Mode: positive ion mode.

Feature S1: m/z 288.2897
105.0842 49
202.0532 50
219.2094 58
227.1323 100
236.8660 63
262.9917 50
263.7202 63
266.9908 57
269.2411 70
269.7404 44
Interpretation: Best ion formula, uncertain: C17H38NO2+. Some main peaks are unassigned, so the spectrum may be mixed. tR 1.9 min.

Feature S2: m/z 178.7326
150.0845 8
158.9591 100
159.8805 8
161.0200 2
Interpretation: Likely inorganic or metal-containing ion. tR 3.6 min.

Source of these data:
Organism: Fungi
Acquired on: amaZon X
Preparation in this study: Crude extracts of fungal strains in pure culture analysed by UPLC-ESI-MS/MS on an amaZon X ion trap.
Material: crude extract of pure fungal culture
Method: UPLC-ESI-MS/MS, amaZon X
Setting: root endosphere isolate
Data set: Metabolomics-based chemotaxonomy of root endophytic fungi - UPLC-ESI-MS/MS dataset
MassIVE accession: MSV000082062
